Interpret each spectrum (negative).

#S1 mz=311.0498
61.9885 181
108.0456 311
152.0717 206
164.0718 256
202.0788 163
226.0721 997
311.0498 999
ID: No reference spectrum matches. No confident formula. Fragments with one fitting formula: 108.0456 C6H6NO-.

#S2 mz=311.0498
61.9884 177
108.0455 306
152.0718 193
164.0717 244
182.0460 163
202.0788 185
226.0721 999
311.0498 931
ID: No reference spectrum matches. No confident formula. Fragments with one fitting formula: 108.0455 C6H6NO-.

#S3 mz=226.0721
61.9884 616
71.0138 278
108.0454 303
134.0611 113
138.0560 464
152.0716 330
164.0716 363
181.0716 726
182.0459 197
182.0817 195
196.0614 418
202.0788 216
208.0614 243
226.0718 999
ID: Composition C10H12NO5-; not identified further.
Peaks:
m/z 226.0718 precursor
m/z 208.0614 C10H10NO4- (H2O lost)
m/z 196.0614 C9H10NO4- (CH2O lost)
m/z 182.0817 C9H12NO3- (CO2 lost)
m/z 182.0459 C8H8NO4- (C2H4O lost)
m/z 164.0716 C9H10NO2- (CH2O3 lost)
m/z 152.0716 C8H10NO2- (C2H2O3 lost)
m/z 138.0560 C7H8NO2- (C3H4O3 lost)
m/z 134.0611 C8H8NO- (C2H4O4 lost)
m/z 108.0454 C6H6NO-
m/z 71.0138 C3H3O2-

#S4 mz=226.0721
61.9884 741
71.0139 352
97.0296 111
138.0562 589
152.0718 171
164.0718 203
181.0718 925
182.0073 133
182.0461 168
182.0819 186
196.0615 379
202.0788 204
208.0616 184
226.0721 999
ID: Composition C10H12NO5-; not identified further.
Peaks:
m/z 226.0721 precursor
m/z 208.0616 C10H10NO4- (H2O lost)
m/z 196.0615 C9H10NO4- (CH2O lost)
m/z 182.0819 C9H12NO3- (CO2 lost)
m/z 182.0461 C8H8NO4- (C2H4O lost)
m/z 164.0718 C9H10NO2- (CH2O3 lost)
m/z 152.0718 C8H10NO2- (C2H2O3 lost)
m/z 138.0562 C7H8NO2- (C3H4O3 lost)
m/z 97.0296 C5H5O2-
m/z 71.0139 C3H3O2-

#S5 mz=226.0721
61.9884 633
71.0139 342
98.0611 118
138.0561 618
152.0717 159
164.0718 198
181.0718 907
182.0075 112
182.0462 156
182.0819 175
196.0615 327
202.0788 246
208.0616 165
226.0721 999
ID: Composition C10H12NO5-; not identified further.
Peaks:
m/z 226.0721 precursor
m/z 208.0616 C10H10NO4- (H2O lost)
m/z 196.0615 C9H10NO4- (CH2O lost)
m/z 182.0819 C9H12NO3- (CO2 lost)
m/z 182.0462 C8H8NO4- (C2H4O lost)
m/z 164.0718 C9H10NO2- (CH2O3 lost)
m/z 152.0717 C8H10NO2- (C2H2O3 lost)
m/z 138.0561 C7H8NO2- (C3H4O3 lost)
m/z 98.0611 C5H8NO-
m/z 71.0139 C3H3O2-

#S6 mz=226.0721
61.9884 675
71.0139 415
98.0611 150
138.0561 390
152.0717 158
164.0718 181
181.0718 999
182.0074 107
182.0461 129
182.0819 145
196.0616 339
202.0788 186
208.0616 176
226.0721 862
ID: Composition C10H12NO5-; not identified further.
Peaks:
m/z 226.0721 precursor
m/z 208.0616 C10H10NO4- (H2O lost)
m/z 196.0616 C9H10NO4- (CH2O lost)
m/z 182.0819 C9H12NO3- (CO2 lost)
m/z 182.0461 C8H8NO4- (C2H4O lost)
m/z 164.0718 C9H10NO2- (CH2O3 lost)
m/z 152.0717 C8H10NO2- (C2H2O3 lost)
m/z 138.0561 C7H8NO2- (C3H4O3 lost)
m/z 98.0611 C5H8NO-
m/z 71.0139 C3H3O2-

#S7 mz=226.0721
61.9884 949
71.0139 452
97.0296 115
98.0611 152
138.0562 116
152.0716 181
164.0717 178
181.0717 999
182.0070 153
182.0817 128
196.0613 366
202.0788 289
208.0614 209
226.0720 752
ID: Composition C10H12NO5-; not identified further.
Peaks:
m/z 226.0720 precursor
m/z 208.0614 C10H10NO4- (H2O lost)
m/z 196.0613 C9H10NO4- (CH2O lost)
m/z 182.0817 C9H12NO3- (CO2 lost)
m/z 164.0717 C9H10NO2- (CH2O3 lost)
m/z 152.0716 C8H10NO2- (C2H2O3 lost)
m/z 138.0562 C7H8NO2- (C3H4O3 lost)
m/z 98.0611 C5H8NO-
m/z 97.0296 C5H5O2-
m/z 71.0139 C3H3O2-

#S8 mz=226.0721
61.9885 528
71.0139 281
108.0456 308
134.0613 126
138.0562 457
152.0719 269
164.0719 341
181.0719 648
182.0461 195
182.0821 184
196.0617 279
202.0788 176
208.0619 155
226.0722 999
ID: Composition C10H12NO5-; not identified further.
Peaks:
m/z 226.0722 precursor
m/z 208.0619 C10H10NO4- (H2O lost)
m/z 196.0617 C9H10NO4- (CH2O lost)
m/z 182.0821 C9H12NO3- (CO2 lost)
m/z 182.0461 C8H8NO4- (C2H4O lost)
m/z 164.0719 C9H10NO2- (CH2O3 lost)
m/z 152.0719 C8H10NO2- (C2H2O3 lost)
m/z 138.0562 C7H8NO2- (C3H4O3 lost)
m/z 134.0613 C8H8NO- (C2H4O4 lost)
m/z 108.0456 C6H6NO-
m/z 71.0139 C3H3O2-

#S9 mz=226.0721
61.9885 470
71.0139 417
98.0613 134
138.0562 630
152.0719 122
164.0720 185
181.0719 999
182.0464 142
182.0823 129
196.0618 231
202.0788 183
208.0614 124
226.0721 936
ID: Composition C10H12NO5-; not identified further.
Peaks:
m/z 226.0721 precursor
m/z 208.0614 C10H10NO4- (H2O lost)
m/z 196.0618 C9H10NO4- (CH2O lost)
m/z 182.0823 C9H12NO3- (CO2 lost)
m/z 182.0464 C8H8NO4- (C2H4O lost)
m/z 164.0720 C9H10NO2- (CH2O3 lost)
m/z 152.0719 C8H10NO2- (C2H2O3 lost)
m/z 138.0562 C7H8NO2- (C3H4O3 lost)
m/z 98.0613 C5H8NO-
m/z 71.0139 C3H3O2-

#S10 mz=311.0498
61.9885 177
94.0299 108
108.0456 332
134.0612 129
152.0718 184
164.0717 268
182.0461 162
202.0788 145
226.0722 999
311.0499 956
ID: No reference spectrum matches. No confident formula. Fragments with one fitting formula: 108.0456 C6H6NO-, 94.0299 C5H4NO-.

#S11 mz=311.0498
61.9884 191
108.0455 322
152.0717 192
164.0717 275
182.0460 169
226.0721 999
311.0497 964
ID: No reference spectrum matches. No confident formula. Fragments with one fitting formula: 108.0455 C6H6NO-.

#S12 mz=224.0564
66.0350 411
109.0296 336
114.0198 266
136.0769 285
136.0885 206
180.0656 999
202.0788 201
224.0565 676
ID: Ion C10H10NO5-, likely [M-H]- of C10H11NO5; structure open.

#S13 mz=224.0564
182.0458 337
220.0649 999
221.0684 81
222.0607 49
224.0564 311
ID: Composition C10H10NO5-; not identified further. A better scan would help confirm this. Some main peaks are unassigned, so the spectrum may be mixed.

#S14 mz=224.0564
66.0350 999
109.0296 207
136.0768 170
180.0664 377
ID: Ion C10H10NO5-, likely [M-H]- of C10H11NO5; structure open.
Peaks:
m/z 180.0664 C9H10NO3- (CO2 lost)
m/z 136.0768 C8H10NO- (C2O4 lost)
m/z 109.0296 C6H5O2-
m/z 66.0350 C4H4N-
Chance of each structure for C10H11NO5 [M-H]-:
CC1(C(=O)O)Cc2oncc2CC1C(=O)O: 0.26
4-(4-carboxybutanoyl)-1H-pyrrole-2-carboxylic acid, O=C(O)CCCC(=O)c1c[nH]c(C(=O)O)c1: 0.11
something else: 0.63

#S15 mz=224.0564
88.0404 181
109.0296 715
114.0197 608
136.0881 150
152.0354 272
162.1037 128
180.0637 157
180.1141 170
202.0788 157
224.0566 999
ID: Tentatively Peniginseng B, O=C(O)CCNC(=O)c1ccc(O)c(O)c1 (C10H11NO5, [M-H]-).
Peaks:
m/z 224.0566 precursor
m/z 152.0354 C7H6NO3- (C3H4O2 lost)
m/z 114.0197 C4H4NO3-
m/z 109.0296 C6H5O2-
m/z 88.0404 C3H6NO2-
Chance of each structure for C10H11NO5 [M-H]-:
Peniginseng B, O=C(O)CCNC(=O)c1ccc(O)c(O)c1: 0.66
something else: 0.34

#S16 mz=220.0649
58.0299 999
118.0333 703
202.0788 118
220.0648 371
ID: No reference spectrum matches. Tentative formulas, best first: C8H14NO4S-, score 0.78. The first would be C8H15NO4S as [M-H]-. If C8H14NO4S-: fragments: 118.0333 C4H8NOS-, 58.0299 C2H4NO-.

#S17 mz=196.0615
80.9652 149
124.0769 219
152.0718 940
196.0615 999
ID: Ion C9H10NO4-, likely [M-H]- of C9H11NO4; structure open.
Peaks:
m/z 196.0615 precursor
m/z 152.0718 C8H10NO2- (CO2 lost)
m/z 124.0769 C7H10NO- (C2O3 lost)

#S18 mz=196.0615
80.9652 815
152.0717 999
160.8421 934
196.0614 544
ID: Ion C9H10NO4-, likely [M-H]- of C9H11NO4; structure open. Some main peaks are unassigned, so the spectrum may be mixed.

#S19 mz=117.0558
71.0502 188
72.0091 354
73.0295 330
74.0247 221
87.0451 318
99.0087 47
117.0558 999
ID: Composition C5H9O3-; not identified further.
Peaks:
m/z 117.0558 precursor
m/z 87.0451 C4H7O2- (CH2O lost)
m/z 73.0295 C3H5O2- (C2H4O lost)
m/z 71.0502 C4H7O- (CH2O2 lost)

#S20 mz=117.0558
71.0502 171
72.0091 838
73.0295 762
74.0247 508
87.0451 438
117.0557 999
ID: Composition C5H9O3-; not identified further.
Peaks:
m/z 117.0557 precursor
m/z 87.0451 C4H7O2- (CH2O lost)
m/z 73.0295 C3H5O2- (C2H4O lost)
m/z 71.0502 C4H7O- (CH2O2 lost)

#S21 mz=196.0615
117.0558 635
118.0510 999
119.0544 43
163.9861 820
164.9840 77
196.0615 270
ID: Ion C9H10NO4-, likely [M-H]- of C9H11NO4; structure open.

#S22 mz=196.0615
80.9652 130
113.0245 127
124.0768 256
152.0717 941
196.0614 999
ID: Ion C9H10NO4-, likely [M-H]- of C9H11NO4; structure open.
Peaks:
m/z 196.0614 precursor
m/z 152.0717 C8H10NO2- (CO2 lost)
m/z 124.0768 C7H10NO- (C2O3 lost)
m/z 113.0245 C5H5O3- (C4H5NO lost)

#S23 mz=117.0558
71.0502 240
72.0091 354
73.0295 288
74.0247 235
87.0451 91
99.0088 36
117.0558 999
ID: Composition C5H9O3-; not identified further.

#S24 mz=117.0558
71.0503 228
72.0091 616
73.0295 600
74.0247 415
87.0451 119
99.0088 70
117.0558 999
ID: Composition C5H9O3-; not identified further.

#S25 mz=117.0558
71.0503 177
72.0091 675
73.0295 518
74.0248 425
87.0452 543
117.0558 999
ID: Composition C5H9O3-; not identified further.
Peaks:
m/z 117.0558 precursor
m/z 87.0452 C4H7O2- (CH2O lost)
m/z 73.0295 C3H5O2- (C2H4O lost)
m/z 71.0503 C4H7O- (CH2O2 lost)

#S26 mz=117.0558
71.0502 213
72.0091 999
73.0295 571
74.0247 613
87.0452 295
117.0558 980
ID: Composition C5H9O3-; not identified further.

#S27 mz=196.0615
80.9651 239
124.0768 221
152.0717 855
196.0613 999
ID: Ion C9H10NO4-, likely [M-H]- of C9H11NO4; structure open.
Peaks:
m/z 196.0613 precursor
m/z 152.0717 C8H10NO2- (CO2 lost)
m/z 124.0768 C7H10NO- (C2O3 lost)

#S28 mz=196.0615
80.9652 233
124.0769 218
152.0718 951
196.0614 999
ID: Ion C9H10NO4-, likely [M-H]- of C9H11NO4; structure open.
Peaks:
m/z 196.0614 precursor
m/z 152.0718 C8H10NO2- (CO2 lost)
m/z 124.0769 C7H10NO- (C2O3 lost)

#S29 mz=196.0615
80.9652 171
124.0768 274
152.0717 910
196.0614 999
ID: Ion C9H10NO4-, likely [M-H]- of C9H11NO4; structure open.
Peaks:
m/z 196.0614 precursor
m/z 152.0717 C8H10NO2- (CO2 lost)
m/z 124.0768 C7H10NO- (C2O3 lost)
